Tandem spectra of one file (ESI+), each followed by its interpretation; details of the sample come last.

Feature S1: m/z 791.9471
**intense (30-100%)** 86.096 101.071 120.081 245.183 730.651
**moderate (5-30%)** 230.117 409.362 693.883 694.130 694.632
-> By mass alone: 120.081 C8H10N+, 101.071 C4H9N2O+, 86.096 C5H12N+. tR 4.8 min.

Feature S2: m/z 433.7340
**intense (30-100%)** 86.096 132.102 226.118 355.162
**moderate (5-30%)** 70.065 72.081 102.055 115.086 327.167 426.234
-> By mass alone: 115.086 C5H11N2O+, 102.055 C4H8NO2+, 86.096 C5H12N+, 72.081 C4H10N+, 70.065 C4H8N+. tR 4.9 min.

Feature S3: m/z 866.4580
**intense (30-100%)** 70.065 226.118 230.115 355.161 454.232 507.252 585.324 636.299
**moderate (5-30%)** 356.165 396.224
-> By mass alone: 70.065 C4H8N+. tR 4.9 min.

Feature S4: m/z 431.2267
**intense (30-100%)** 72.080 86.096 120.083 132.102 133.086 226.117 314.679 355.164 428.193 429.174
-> By mass alone: 86.096 C5H12N+, 72.080 C4H10N+. tR 4.9 min.

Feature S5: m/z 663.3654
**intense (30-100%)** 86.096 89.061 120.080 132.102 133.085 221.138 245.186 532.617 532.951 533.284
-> By mass alone: 120.080 C8H10N+, 86.096 C5H12N+. tR 4.9 min.

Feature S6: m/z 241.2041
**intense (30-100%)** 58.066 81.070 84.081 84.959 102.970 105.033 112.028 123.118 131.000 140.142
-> By mass alone: 84.081 C5H10N+, 58.066 C3H8N+. tR 4.9 min.

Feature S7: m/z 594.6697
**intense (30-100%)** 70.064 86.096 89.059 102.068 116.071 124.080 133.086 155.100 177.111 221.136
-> By mass alone: 116.071 C5H10NO2+, 89.059 C4H9O2+, 86.096 C5H12N+, 70.064 C4H8N+. tR 4.9 min.

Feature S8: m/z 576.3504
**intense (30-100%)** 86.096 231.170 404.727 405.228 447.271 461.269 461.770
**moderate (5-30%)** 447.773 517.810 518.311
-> By mass alone: 86.096 C5H12N+. tR 4.9 min.

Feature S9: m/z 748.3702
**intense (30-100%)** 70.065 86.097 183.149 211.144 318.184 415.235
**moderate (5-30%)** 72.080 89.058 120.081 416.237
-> By mass alone: 120.081 C8H10N+, 86.097 C5H12N+, 72.080 C4H10N+, 70.065 C4H8N+. tR 5.0 min.

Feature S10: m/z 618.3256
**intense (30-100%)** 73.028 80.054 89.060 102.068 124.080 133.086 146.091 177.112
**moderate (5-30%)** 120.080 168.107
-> By mass alone: 146.091 C5H12N3O2+, 120.080 C8H10N+, 89.060 C4H9O2+, 73.028 C3H5O2+. tR 5.0 min.

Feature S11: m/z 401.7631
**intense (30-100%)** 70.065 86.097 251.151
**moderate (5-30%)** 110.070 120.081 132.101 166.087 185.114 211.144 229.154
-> By mass alone: 120.081 C8H10N+, 86.097 C5H12N+, 70.065 C4H8N+. tR 5.0 min.

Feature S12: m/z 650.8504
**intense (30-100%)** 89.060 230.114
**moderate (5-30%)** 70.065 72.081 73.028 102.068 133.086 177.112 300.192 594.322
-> By mass alone: 89.060 C4H9O2+, 73.028 C3H5O2+, 72.081 C4H10N+, 70.065 C4H8N+. tR 5.0 min.

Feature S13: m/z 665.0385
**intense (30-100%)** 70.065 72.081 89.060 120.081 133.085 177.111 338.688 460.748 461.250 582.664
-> By mass alone: 120.081 C8H10N+, 89.060 C4H9O2+, 72.081 C4H10N+, 70.065 C4H8N+. tR 5.0 min.

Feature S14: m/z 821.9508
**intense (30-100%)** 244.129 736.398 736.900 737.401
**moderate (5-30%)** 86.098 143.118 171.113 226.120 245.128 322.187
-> Unassigned. tR 5.0 min.

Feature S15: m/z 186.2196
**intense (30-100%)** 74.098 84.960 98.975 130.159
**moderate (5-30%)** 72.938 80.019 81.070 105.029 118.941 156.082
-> No confident match or formula. tR 5.1 min.

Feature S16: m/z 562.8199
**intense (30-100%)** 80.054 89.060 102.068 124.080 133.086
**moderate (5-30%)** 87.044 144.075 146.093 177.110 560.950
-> By mass alone: 89.060 C4H9O2+, 87.044 C4H7O2+. tR 5.1 min.

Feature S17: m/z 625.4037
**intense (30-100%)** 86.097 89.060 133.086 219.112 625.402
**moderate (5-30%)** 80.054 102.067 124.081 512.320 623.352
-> By mass alone: 89.060 C4H9O2+, 86.097 C5H12N+. tR 5.1 min.

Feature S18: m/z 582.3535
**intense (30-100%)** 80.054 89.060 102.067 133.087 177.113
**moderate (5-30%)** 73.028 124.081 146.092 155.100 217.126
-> By mass alone: 89.060 C4H9O2+, 73.028 C3H5O2+. tR 5.1 min.

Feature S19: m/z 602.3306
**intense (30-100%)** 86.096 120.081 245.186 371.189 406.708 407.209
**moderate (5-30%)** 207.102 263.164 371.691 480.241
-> By mass alone: 120.081 C8H10N+, 86.096 C5H12N+. tR 5.1 min.

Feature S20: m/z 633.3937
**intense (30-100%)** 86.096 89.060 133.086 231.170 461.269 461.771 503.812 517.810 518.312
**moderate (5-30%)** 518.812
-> By mass alone: 89.060 C4H9O2+, 86.096 C5H12N+. tR 5.1 min.

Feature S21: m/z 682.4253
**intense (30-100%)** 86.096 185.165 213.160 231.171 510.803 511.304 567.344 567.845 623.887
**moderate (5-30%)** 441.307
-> By mass alone: 86.096 C5H12N+. tR 5.1 min.

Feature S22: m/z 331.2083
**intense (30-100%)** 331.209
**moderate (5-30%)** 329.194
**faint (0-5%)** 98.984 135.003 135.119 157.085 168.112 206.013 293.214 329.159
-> Unknown. tR 5.1 min.

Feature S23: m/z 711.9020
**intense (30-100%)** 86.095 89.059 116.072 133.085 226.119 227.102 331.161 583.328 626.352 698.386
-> By mass alone: 89.059 C4H9O2+. tR 5.2 min.

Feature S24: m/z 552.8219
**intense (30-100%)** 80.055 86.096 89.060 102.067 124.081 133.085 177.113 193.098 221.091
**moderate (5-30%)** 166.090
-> By mass alone: 89.060 C4H9O2+, 86.096 C5H12N+. tR 5.2 min.

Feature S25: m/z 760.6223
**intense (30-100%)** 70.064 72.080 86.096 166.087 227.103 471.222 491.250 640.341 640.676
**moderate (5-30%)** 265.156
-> By mass alone: 86.096 C5H12N+, 72.080 C4H10N+, 70.064 C4H8N+. tR 5.2 min.

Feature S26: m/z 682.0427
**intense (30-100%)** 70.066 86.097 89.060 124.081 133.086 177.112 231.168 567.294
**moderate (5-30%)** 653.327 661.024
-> By mass alone: 89.060 C4H9O2+, 86.097 C5H12N+, 70.066 C4H8N+. tR 5.2 min.

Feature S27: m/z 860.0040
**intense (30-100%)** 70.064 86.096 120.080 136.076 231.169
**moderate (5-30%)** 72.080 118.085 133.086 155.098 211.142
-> By mass alone: 120.080 C8H10N+, 86.096 C5H12N+, 72.080 C4H10N+, 70.064 C4H8N+. tR 5.2 min.

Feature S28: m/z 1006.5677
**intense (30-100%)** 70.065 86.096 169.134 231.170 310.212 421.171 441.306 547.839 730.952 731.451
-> By mass alone: 169.134 C9H17N2O+, 86.096 C5H12N+, 70.065 C4H8N+. tR 5.2 min.

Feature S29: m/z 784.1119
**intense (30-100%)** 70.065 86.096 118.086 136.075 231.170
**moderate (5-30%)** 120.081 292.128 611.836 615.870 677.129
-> By mass alone: 120.081 C8H10N+, 118.086 C5H12NO2+, 86.096 C5H12N+, 70.065 C4H8N+. tR 5.2 min.

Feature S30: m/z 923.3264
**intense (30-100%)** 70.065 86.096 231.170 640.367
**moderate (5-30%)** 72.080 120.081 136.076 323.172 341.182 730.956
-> By mass alone: 120.081 C8H10N+, 86.096 C5H12N+, 72.080 C4H10N+, 70.065 C4H8N+. tR 5.3 min.

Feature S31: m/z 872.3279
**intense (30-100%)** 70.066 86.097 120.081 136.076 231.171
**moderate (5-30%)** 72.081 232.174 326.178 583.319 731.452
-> By mass alone: 120.081 C8H10N+, 86.097 C5H12N+, 72.081 C4H10N+, 70.066 C4H8N+. tR 5.3 min.

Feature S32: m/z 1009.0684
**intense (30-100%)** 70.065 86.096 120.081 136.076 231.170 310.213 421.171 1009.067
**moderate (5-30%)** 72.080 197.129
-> By mass alone: 136.076 C8H10NO+, 120.081 C8H10N+, 86.096 C5H12N+, 72.080 C4H10N+, 70.065 C4H8N+. tR 5.3 min.

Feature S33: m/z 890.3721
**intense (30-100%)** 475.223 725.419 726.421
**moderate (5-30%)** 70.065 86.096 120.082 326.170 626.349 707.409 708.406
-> By mass alone: 120.082 C8H10N+, 86.096 C5H12N+, 70.065 C4H8N+. tR 5.3 min.

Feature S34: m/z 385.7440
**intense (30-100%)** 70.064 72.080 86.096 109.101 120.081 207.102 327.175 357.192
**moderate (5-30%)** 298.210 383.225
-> By mass alone: 120.081 C8H10N+, 109.101 C8H13+, 86.096 C5H12N+, 72.080 C4H10N+, 70.064 C4H8N+. tR 5.3 min.

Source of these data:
Species: Pseudomonas psychrophila
Study design: Pseudomonas psychrophila JB418 was grown on 10% cheese curd agar and extracted with acetonitrile for LC-MS/MS. Individual biological replicates, a pooled replicate, medium controls and solvent blanks were analysed.
Strain: JB418
Extract: acetonitrile
Medium: 10% cheese curd agar
Method: Bruker Impact II qTOF, 100% methanol
Project: 20200311 Pseudomonas psychrophila sp JB418 MS2
MassIVE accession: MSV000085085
